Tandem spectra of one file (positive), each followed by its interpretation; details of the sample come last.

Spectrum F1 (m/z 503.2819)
strong (>30%): 503.281 [precursor]
medium (5-30%): 445.277 [C21H42NaO8+ (C2H2O2 lost)]
weak (<5%): 446.280 387.235 [C18H36NaO7+ (C5H8O3 lost)] 371.204 [C17H32NaO7+ (C6H12O3 lost)] 213.073 [C8H14NaO5+] 329.192 [C15H30NaO6+ (C8H14O4 lost)] 429.245 [C20H38NaO8+ (C3H6O2 lost)] 230.075 155.034 [C7H7O4+] 313.162 271.151 271.114
ID: Tentative composition C23H44NaO10+. Retention 12.4 min.

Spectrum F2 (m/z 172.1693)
strong (>30%): 172.170 [precursor]
medium (5-30%): 116.107 [C6H14NO+ from *N(CCCC)C(C)=O] 130.159 [C8H20N+ (C2H2O lost)]
weak (<5%): 60.044 [C2H6NO+ (C8H16 lost)]
ID: Likely N,N-Dibutylacetamide, CCCCN(CCCC)C(C)=O (C10H21NO, [M+H]+). Retention 13.1 min.
Chance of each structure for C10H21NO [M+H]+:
- N,N-Dibutylacetamide, CCCCN(CCCC)C(C)=O 0.71
- something else 0.29

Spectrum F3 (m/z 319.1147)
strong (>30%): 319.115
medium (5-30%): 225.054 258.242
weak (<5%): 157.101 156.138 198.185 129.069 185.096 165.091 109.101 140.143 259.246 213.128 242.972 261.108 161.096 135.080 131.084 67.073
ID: Ion formula C15H20NaO6+; adduct and structure open. This ion alone may not settle the call. Retention 12.1 min.

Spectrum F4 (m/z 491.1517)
strong (>30%): 375.141 [C18H24NaO7+ (C4H4O4 lost)] 491.149 [precursor] 277.068 [C12H14NaO6+]
medium (5-30%): 393.152 [C18H26NaO8+ (C4H2O3 lost)] 376.145 193.049 [C10H9O4+] 283.115 [C12H20NaO6+]
weak (<5%): 295.117 [C15H19O6+ (C7H9NaO5 lost)] 149.022 278.070 374.128 255.085 316.198 94.948 149.987 233.080 359.144 121.100 121.860 299.218 478.161 104.998
ID: Likely formula C22H28O11 ([M+Na]+, ion C22H28NaO11+). Retention 12.4 min.

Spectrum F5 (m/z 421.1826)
strong (>30%): 421.183 [precursor] 305.099 [C14H18NaO6+ (C6H12O2 lost)] 193.049 [C10H9O4+]
medium (5-30%): 149.023 [C8H5O3+] 217.086 [C13H13O3+] 306.103 261.112 [C15H17O4+ (C5H13NaO4 lost)]
weak (<5%): 194.053 69.070 [C5H9+] 143.034 [C6H7O4+] 255.086 [C12H15O6+ (C8H15NaO2 lost)] 139.073 207.065 218.089 150.027 255.156 262.116 189.054 279.123 99.008
ID: Likely formula C20H30O8 ([M+Na]+, ion C20H30NaO8+). Likely class: Benzene and substituted derivatives. Retention 12.4 min.
Chance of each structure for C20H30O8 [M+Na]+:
- bis[2-(2-ethoxyethoxy)ethyl] benzene-1,2-dicarboxylate, CCOCCOCCOC(=O)c1ccccc1C(=O)OCCOCCOCC 0.17
- bis[2-(2-ethoxyethoxy)ethyl] benzene-1,3-dicarboxylate, CCOCCOCCOC(=O)c1cccc(C(=O)OCCOCCOCC)c1 0.09
- bis[2-(2-ethoxyethoxy)ethyl] benzene-1,4-dicarboxylate, CCOCCOCCOC(=O)c1ccc(C(=O)OCCOCCOCC)cc1 0.08
- bis[1-(1-ethoxyethoxy)ethyl] benzene-1,4-dicarboxylate, CCOC(C)OC(C)OC(=O)c1ccc(C(=O)OC(C)OC(C)OCC)cc1 0.05
- bis[2,2-bis(hydroxymethyl)butyl] benzene-1,4-dicarboxylate, CCC(CO)(CO)COC(=O)c1ccc(C(=O)OCC(CC)(CO)CO)cc1 0.04
- something else 0.57

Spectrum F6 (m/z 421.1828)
strong (>30%): 421.184 [precursor] 305.099 [C14H18NaO6+ (C6H12O2 lost)] 149.023 [C8H5O3+]
medium (5-30%): 207.065 [C11H11O4+] 193.049 [C10H9O4+] 189.054 [C11H9O3+] 305.065 255.156 [C12H24NaO4+ (C8H6O4 lost)]
weak (<5%): 261.112 [C15H17O4+ (C5H13NaO4 lost)] 95.085 [C7H11+] 279.123 [C15H19O5+ (C5H11NaO3 lost)] 107.085 [C8H11+] 247.097 [C14H15O4+ (C6H15NaO4 lost)] 403.209 121.101 [C9H13+] 147.117 109.066 105.069 109.101 80.022 127.121 247.130
ID: Likely formula C20H30O8 ([M+Na]+, ion C20H30NaO8+). Likely class: Benzene and substituted derivatives. Retention 12.6 min.
Chance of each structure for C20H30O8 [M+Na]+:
- bis[2-(2-ethoxyethoxy)ethyl] benzene-1,2-dicarboxylate, CCOCCOCCOC(=O)c1ccccc1C(=O)OCCOCCOCC 0.16
- bis[2-(2-ethoxyethoxy)ethyl] benzene-1,3-dicarboxylate, CCOCCOCCOC(=O)c1cccc(C(=O)OCCOCCOCC)c1 0.09
- bis[2-(2-ethoxyethoxy)ethyl] benzene-1,4-dicarboxylate, CCOCCOCCOC(=O)c1ccc(C(=O)OCCOCCOCC)cc1 0.08
- bis[1-(1-ethoxyethoxy)ethyl] benzene-1,4-dicarboxylate, CCOC(C)OC(C)OC(=O)c1ccc(C(=O)OC(C)OC(C)OCC)cc1 0.05
- bis[2,2-bis(hydroxymethyl)butyl] benzene-1,4-dicarboxylate, CCC(CO)(CO)COC(=O)c1ccc(C(=O)OCC(CC)(CO)CO)cc1 0.04
- something else 0.58

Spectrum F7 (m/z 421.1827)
strong (>30%): 421.183 [precursor] 305.099 [C14H18NaO6+ (C6H12O2 lost)]
medium (5-30%): 149.023 [C8H5O3+]
weak (<5%): 306.103 193.049 [C10H9O4+] 207.065 [C11H11O4+] 139.072 217.085 157.050 261.113
ID: Likely formula C20H30O8 ([M+Na]+, ion C20H30NaO8+). Likely class: Benzene and substituted derivatives. Retention 12.2 min.
Chance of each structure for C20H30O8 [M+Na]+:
- bis[2-(2-ethoxyethoxy)ethyl] benzene-1,2-dicarboxylate, CCOCCOCCOC(=O)c1ccccc1C(=O)OCCOCCOCC 0.24
- bis[2-(2-ethoxyethoxy)ethyl] benzene-1,3-dicarboxylate, CCOCCOCCOC(=O)c1cccc(C(=O)OCCOCCOCC)c1 0.06
- bis[2-(2-ethoxyethoxy)ethyl] benzene-1,4-dicarboxylate, CCOCCOCCOC(=O)c1ccc(C(=O)OCCOCCOCC)cc1 0.05
- bis[1-(1-ethoxyethoxy)ethyl] benzene-1,4-dicarboxylate, CCOC(C)OC(C)OC(=O)c1ccc(C(=O)OC(C)OC(C)OCC)cc1 0.04
- CC(O)COCC(C)OC(=O)c1ccc(C(=O)OC(C)COCC(C)O)cc1 0.04
- something else 0.57

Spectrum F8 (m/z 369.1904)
strong (>30%): 253.107 [C13H17O5+ (C6H12O2 lost)] 293.138 [C16H21O5+ (C3H8O2 lost)] 149.023 [C8H5O3+]
medium (5-30%): 189.055 [C11H9O3+ (C8H20O4 lost)] 207.065 [C11H11O4+ (C8H18O3 lost)] 327.077 167.034 [C8H7O4+]
weak (<5%): 235.097 109.101 59.049 249.111 250.248 185.045 81.070 233.135 149.988 69.070 183.922
ID: Likely formula C19H28O7 ([M+H]+, ion C19H29O7+). Retention 12.7 min.

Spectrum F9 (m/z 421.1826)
strong (>30%): 421.183 [precursor] 305.099 [C14H18NaO6+ (C6H12O2 lost)]
medium (5-30%): 149.023 [C8H5O3+]
weak (<5%): 193.049 [C10H9O4+] 306.102 207.065 [C11H11O4+] 139.073 217.086 261.109 189.053 255.084 69.069
ID: Likely formula C20H30O8 ([M+Na]+, ion C20H30NaO8+). Likely class: Benzene and substituted derivatives. Retention 12.3 min.
Chance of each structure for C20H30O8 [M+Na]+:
- bis[2-(2-ethoxyethoxy)ethyl] benzene-1,2-dicarboxylate, CCOCCOCCOC(=O)c1ccccc1C(=O)OCCOCCOCC 0.24
- bis[2-(2-ethoxyethoxy)ethyl] benzene-1,3-dicarboxylate, CCOCCOCCOC(=O)c1cccc(C(=O)OCCOCCOCC)c1 0.06
- bis[2-(2-ethoxyethoxy)ethyl] benzene-1,4-dicarboxylate, CCOCCOCCOC(=O)c1ccc(C(=O)OCCOCCOCC)cc1 0.05
- bis[1-(1-ethoxyethoxy)ethyl] benzene-1,4-dicarboxylate, CCOC(C)OC(C)OC(=O)c1ccc(C(=O)OC(C)OC(C)OCC)cc1 0.04
- CC(O)COCC(C)OC(=O)c1ccc(C(=O)OC(C)COCC(C)O)cc1 0.04
- something else 0.57

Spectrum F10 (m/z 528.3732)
strong (>30%): 117.054 [C5H9O3+]
medium (5-30%): 59.049 [C3H7O+]
weak (<5%): 135.065 77.059 117.091 157.086 175.096 103.075 77.023 81.070 101.095
ID: Likely formula C25H50O10 ([M+NH4]+, ion C25H54NO10+). Retention 12.2 min.

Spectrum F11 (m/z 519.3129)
strong (>30%): 447.292 [C21H44NaO8+ (C3H4O2 lost)] 519.313 [precursor]
medium (5-30%): 448.296
weak (<5%): 389.251 287.146 331.209
ID: Likely formula C24H48O10 ([M+Na]+, ion C24H48NaO10+). Likely class: Carboxylic acids and derivatives. Retention 13.0 min.
Chance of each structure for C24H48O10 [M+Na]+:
- CC(O)COC(C)COC(C)COC(C)COC(C)COC(C)COC(C)COCCC(=O)O 0.22
- CC(O)COC(C)COC(C)COC(C)COC(C)COC(C)COC(C)COC(C)C(=O)O (in silico) 0.04
- CCCCCCCOCCOCCOCCOCCOCCOCCOCCOCCC(=O)O 0.03
- CC(CO)OCC(C)OCC(C)OCC(C)OCC(C)OCC(C)OCC(C)OCCC(=O)O (in silico) 0.03
- something else 0.68

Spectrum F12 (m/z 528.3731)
strong (>30%): 117.054 [C5H9O3+]
medium (5-30%): 59.049 [C3H7O+]
weak (<5%): 117.091 [C6H13O2+] 77.059 77.023 135.065 175.096 89.060
ID: Likely formula C25H50O10 ([M+NH4]+, ion C25H54NO10+). Retention 12.1 min.

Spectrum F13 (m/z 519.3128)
strong (>30%): 447.292 [C21H44NaO8+ (C3H4O2 lost)] 519.313 [precursor]
medium (5-30%): 448.296
weak (<5%): 389.251
ID: Likely formula C24H48O10 ([M+Na]+, ion C24H48NaO10+). Likely class: Carboxylic acids and derivatives. Retention 13.0 min.
Chance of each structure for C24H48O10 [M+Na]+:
- CC(O)COC(C)COC(C)COC(C)COC(C)COC(C)COC(C)COCCC(=O)O 0.22
- CC(O)COC(C)COC(C)COC(C)COC(C)COC(C)COC(C)COC(C)C(=O)O (in silico) 0.04
- CCCCCCCOCCOCCOCCOCCOCCOCCOCCOCCC(=O)O 0.03
- CC(CO)OCC(C)OCC(C)OCC(C)OCC(C)OCC(C)OCC(C)OCCC(=O)O (in silico) 0.03
- something else 0.68

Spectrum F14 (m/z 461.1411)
strong (>30%): 363.141 [C17H24NaO7+ (C4H2O3 lost)] 461.141 [precursor]
medium (5-30%): 323.149 [C17H23O6+ (C4H3NaO4 lost)] 389.249 364.145 388.238 193.049 [C10H9O4+] 345.130 [C17H22NaO6+ (C4H4O4 lost)] 255.086 [C12H15O6+] 217.086 [C13H13O3+]
weak (<5%): 277.068 [C12H14NaO6+ (C9H12O4 lost)] 149.023 324.152 390.254 387.235 261.112 346.135 218.089 69.070 139.000
ID: Likely formula C21H26O10 ([M+Na]+, ion C21H26NaO10+). Retention 12.1 min.

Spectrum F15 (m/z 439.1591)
strong (>30%): 193.049 [C10H9O4+] 217.086 [C13H13O3+] 323.149 [C17H23O6+ (C4H4O4 lost)] 255.086 [C12H15O6+ (C9H12O4 lost)]
medium (5-30%): 149.023 [C8H5O3+] 279.122 [C15H19O5+ (C6H8O5 lost)] 261.112 [C15H17O4+ (C6H10O6 lost)] 69.070 [C5H9+] 377.123 [C19H21O8+ (C2H6O2 lost)] 253.107 [C13H17O5+ (C8H10O5 lost)] 194.053 324.152 235.096 [C13H15O4+]
weak (<5%): 185.081 218.089 256.090 133.028 99.007 167.034 280.127 150.027 262.115
ID: Likely formula C21H26O10 ([M+H]+, ion C21H27O10+). Likely class: Carboxylic acids and derivatives. Retention 12.1 min.

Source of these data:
Source given for the study: environmental samples
Mass spectrometer: Q Exactive
Preparation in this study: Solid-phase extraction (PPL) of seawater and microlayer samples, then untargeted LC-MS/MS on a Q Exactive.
Extract: solid-phase extraction (PPL)
Material: filter
Setting: seaspray mesocosm
Project: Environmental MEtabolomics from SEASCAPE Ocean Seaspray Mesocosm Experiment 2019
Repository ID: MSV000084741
